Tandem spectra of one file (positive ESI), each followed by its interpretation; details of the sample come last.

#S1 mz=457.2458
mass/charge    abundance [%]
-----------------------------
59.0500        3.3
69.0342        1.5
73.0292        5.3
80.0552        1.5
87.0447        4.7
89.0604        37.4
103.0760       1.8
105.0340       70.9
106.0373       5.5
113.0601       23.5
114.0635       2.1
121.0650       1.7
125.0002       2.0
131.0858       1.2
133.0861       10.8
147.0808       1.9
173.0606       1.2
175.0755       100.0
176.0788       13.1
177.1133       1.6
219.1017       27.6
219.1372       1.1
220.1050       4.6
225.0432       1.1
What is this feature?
Fragments with one fitting formula: 113.0601 C6H9O2+, 89.0604 C4H9O2+, 73.0292 C3H5O2+. Possible markers: 89.0604 (polyethylene glycol unit). Formula: undetermined. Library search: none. It comes off at 11.1 min.

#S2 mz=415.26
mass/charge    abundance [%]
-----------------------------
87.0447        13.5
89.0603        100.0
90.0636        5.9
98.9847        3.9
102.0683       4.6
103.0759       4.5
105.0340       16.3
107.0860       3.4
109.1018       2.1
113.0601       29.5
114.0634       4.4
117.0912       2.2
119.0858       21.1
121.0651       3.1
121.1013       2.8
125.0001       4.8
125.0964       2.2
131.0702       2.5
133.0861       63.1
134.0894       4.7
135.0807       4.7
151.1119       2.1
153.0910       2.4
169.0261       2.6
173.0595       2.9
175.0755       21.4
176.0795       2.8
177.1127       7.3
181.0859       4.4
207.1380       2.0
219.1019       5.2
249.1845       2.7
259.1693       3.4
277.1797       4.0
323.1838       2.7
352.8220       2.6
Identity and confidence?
Fragments with one fitting formula: 119.0858 C9H11+, 113.0601 C6H9O2+, 89.0603 C4H9O2+, 87.0447 C4H7O2+. Possible markers: 89.0603 (polyethylene glycol unit). Formula: undetermined. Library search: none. It comes off at 11.1 min.

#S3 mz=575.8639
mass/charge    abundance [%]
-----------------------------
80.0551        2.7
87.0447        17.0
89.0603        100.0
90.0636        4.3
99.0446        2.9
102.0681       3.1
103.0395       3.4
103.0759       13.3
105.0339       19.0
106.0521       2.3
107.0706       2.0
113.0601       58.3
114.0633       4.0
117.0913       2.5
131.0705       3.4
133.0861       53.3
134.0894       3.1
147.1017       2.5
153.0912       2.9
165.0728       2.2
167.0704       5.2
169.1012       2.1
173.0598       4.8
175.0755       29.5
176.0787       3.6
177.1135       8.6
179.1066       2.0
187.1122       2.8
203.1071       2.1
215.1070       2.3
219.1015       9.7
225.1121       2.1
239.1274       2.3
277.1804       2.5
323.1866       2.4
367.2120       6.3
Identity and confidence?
Fragments with one fitting formula: 113.0601 C6H9O2+, 103.0759 C5H11O2+, 89.0603 C4H9O2+, 87.0447 C4H7O2+. Possible markers: 89.0603 (polyethylene glycol unit). Formula: undetermined. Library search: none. It comes off at 11.1 min.

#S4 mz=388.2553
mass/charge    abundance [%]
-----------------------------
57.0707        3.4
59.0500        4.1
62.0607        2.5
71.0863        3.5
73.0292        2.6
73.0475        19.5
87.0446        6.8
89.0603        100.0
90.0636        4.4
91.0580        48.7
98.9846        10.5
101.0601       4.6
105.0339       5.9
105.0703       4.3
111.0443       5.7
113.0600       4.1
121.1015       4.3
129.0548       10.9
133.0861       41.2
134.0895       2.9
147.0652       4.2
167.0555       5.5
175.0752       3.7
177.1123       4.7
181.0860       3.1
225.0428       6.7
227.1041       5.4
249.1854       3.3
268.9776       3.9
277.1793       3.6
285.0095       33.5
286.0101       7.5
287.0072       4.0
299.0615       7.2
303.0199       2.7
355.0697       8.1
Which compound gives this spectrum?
Fragments with one fitting formula: 129.0548 C6H9O3+, 111.0443 C6H7O2+, 89.0603 C4H9O2+, 87.0446 C4H7O2+. Possible markers: 89.0603 (polyethylene glycol unit). Formula: undetermined. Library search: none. It comes off at 11.1 min.

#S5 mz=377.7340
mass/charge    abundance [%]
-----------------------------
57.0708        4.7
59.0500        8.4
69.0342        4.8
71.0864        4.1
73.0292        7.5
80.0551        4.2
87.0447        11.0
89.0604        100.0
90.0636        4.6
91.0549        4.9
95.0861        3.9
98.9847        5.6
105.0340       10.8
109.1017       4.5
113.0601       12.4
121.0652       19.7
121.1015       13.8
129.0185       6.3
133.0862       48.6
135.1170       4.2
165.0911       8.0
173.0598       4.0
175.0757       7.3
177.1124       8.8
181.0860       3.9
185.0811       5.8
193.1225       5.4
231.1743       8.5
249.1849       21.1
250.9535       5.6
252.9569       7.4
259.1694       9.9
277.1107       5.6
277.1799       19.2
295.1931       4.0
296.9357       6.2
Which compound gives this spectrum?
Fragments with one fitting formula: 121.1015 C9H13+, 121.0652 C8H9O+, 113.0601 C6H9O2+, 89.0604 C4H9O2+, 87.0447 C4H7O2+, 73.0292 C3H5O2+. Possible markers: 89.0604 (polyethylene glycol unit). Formula: undetermined. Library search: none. It comes off at 11.1 min.

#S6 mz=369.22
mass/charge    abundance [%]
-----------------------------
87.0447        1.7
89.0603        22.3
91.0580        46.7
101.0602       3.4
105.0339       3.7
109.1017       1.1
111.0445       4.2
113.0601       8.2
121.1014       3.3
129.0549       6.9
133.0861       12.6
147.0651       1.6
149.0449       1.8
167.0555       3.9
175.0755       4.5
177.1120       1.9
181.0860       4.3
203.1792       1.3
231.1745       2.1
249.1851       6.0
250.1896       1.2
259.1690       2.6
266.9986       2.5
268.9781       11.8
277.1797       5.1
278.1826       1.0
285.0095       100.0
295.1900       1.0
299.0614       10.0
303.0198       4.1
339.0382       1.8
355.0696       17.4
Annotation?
Reads as siloxane background ion. It comes off at 11.1 min.

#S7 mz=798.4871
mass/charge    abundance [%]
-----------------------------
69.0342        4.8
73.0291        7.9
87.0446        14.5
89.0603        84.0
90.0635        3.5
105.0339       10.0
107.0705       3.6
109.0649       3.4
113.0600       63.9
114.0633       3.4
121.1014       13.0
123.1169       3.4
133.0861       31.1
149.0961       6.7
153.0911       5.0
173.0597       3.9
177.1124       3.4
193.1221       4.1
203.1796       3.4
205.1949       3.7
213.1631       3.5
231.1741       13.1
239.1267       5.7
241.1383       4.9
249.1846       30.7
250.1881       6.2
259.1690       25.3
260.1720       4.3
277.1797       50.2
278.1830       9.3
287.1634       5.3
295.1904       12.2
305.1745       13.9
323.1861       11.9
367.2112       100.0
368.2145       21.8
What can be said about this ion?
Fragments with one fitting formula: 121.1014 C9H13+, 113.0600 C6H9O2+, 89.0603 C4H9O2+, 87.0446 C4H7O2+, 73.0291 C3H5O2+. Possible markers: 89.0603 (polyethylene glycol unit). Formula: undetermined. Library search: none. It comes off at 11.1 min.

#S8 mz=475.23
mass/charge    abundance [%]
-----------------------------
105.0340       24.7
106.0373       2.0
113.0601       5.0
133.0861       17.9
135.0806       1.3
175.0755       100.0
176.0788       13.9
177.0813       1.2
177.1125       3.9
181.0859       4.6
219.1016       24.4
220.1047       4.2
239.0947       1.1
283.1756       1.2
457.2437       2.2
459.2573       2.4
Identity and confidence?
Fragments with one fitting formula: 113.0601 C6H9O2+. Formula: undetermined. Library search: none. It comes off at 11.1 min.

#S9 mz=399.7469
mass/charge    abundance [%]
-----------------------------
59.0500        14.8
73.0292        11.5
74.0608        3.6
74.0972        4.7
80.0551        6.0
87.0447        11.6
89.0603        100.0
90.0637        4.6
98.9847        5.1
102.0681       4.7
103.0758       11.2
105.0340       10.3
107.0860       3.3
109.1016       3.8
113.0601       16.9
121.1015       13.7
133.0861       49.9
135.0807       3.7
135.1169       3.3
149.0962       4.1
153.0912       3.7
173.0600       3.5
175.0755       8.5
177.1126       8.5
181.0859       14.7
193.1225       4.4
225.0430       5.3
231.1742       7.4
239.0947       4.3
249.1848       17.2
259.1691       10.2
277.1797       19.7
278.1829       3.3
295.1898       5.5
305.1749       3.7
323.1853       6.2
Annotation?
Fragments with one fitting formula: 121.1015 C9H13+, 113.0601 C6H9O2+, 103.0758 C5H11O2+, 89.0603 C4H9O2+, 87.0447 C4H7O2+, 73.0292 C3H5O2+, 59.0500 C3H7O+. Possible markers: 89.0603 (polyethylene glycol unit). Formula: undetermined. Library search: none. It comes off at 11.1 min.

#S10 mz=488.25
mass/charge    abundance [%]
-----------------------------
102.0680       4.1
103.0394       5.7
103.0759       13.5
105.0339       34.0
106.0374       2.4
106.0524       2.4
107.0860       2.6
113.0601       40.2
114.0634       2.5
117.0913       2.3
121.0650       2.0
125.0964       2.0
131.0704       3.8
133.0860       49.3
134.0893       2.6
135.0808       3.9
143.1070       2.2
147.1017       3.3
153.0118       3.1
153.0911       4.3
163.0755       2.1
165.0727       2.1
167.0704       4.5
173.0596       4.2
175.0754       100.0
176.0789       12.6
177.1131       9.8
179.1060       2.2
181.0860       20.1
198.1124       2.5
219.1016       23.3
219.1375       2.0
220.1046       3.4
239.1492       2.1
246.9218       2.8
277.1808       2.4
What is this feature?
Fragments with one fitting formula: 113.0601 C6H9O2+, 103.0759 C5H11O2+, 103.0394 C4H7O3+. Formula: undetermined. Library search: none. It comes off at 11.1 min.

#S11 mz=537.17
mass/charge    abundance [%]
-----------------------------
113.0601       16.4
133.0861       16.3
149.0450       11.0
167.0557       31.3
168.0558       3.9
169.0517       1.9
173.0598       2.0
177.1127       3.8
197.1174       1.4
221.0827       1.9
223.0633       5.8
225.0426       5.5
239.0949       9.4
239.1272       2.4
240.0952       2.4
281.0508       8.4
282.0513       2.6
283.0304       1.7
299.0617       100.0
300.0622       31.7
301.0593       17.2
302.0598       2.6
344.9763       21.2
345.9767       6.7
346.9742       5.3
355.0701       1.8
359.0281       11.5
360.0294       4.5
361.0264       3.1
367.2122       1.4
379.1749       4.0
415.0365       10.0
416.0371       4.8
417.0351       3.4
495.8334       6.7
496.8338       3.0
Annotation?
Reads as siloxane background ion. It comes off at 11.1 min.

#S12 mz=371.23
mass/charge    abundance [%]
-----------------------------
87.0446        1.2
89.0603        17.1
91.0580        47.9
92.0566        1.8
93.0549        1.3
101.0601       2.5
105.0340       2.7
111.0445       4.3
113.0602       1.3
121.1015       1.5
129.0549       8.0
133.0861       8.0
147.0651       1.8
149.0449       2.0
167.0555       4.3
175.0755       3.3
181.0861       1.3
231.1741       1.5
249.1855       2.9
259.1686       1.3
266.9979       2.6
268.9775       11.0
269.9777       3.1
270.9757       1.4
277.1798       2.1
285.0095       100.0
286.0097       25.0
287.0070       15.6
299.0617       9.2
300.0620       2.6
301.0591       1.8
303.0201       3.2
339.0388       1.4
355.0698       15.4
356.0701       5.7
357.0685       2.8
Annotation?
Reads as siloxane background ion. It comes off at 11.1 min.

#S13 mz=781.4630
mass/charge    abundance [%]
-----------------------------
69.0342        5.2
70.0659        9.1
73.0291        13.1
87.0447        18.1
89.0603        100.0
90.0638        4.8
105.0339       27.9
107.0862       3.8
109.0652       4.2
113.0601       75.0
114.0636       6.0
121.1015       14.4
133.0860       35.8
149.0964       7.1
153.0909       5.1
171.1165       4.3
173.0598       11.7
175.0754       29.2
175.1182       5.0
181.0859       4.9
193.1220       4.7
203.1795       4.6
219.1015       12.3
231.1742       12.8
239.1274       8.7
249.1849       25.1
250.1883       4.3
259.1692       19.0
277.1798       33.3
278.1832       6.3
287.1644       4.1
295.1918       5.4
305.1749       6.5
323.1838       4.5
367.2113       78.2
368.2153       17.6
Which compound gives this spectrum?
Fragments with one fitting formula: 149.0964 C10H13O+, 121.1015 C9H13+, 113.0601 C6H9O2+, 89.0603 C4H9O2+, 87.0447 C4H7O2+, 73.0291 C3H5O2+, 70.0659 C4H8N+, 69.0342 C4H5O+. Possible markers: 89.0603 (polyethylene glycol unit). Formula: undetermined. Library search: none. It comes off at 11.2 min.

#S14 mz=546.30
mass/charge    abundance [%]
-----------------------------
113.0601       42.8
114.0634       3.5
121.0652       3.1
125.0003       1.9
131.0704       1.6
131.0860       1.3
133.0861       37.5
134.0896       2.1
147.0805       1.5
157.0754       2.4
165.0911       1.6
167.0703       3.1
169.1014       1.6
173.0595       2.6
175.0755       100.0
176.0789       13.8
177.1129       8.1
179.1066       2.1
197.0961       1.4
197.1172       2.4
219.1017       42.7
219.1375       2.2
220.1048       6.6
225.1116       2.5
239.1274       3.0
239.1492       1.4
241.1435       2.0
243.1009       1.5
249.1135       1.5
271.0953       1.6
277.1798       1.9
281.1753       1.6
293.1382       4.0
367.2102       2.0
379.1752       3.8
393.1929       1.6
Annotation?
Fragments with one fitting formula: 113.0601 C6H9O2+. Formula: undetermined. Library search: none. It comes off at 11.2 min.

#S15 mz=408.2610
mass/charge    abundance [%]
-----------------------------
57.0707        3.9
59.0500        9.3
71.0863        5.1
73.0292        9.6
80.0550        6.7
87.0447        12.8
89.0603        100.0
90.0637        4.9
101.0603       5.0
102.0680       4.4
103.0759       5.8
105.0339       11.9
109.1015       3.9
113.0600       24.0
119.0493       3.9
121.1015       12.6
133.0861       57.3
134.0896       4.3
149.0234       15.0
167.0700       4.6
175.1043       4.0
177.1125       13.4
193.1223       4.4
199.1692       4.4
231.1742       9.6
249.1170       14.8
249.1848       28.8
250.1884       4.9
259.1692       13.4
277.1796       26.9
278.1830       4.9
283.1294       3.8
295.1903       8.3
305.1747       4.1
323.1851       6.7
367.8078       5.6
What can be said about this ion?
Fragments with one fitting formula: 121.1015 C9H13+, 113.0600 C6H9O2+, 103.0759 C5H11O2+, 89.0603 C4H9O2+, 87.0447 C4H7O2+, 73.0292 C3H5O2+, 71.0863 C5H11+. Possible markers: 89.0603 (polyethylene glycol unit). Formula: undetermined. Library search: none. It comes off at 11.2 min.

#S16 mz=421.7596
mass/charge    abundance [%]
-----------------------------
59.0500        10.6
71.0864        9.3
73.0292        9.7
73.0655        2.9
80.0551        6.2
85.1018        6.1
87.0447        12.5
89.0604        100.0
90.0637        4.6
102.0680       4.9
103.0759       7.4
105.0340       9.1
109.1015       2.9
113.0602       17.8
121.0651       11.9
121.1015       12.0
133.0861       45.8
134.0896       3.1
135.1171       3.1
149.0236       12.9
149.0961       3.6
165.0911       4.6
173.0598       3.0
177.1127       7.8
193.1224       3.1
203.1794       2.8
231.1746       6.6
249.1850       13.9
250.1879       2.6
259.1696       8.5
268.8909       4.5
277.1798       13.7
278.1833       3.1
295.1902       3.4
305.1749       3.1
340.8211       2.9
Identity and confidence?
Fragments with one fitting formula: 121.1015 C9H13+, 121.0651 C8H9O+, 113.0602 C6H9O2+, 103.0759 C5H11O2+, 89.0604 C4H9O2+, 87.0447 C4H7O2+, 85.1018 C6H13+, 73.0292 C3H5O2+, 71.0864 C5H11+. Possible markers: 89.0604 (polyethylene glycol unit). Formula: undetermined. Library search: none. It comes off at 11.2 min.

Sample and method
Organism: Theonella swinhoei
Mass spectrometer: Q Exactive
Run details: strain: yellow chemotype; material: whole sponge
Title: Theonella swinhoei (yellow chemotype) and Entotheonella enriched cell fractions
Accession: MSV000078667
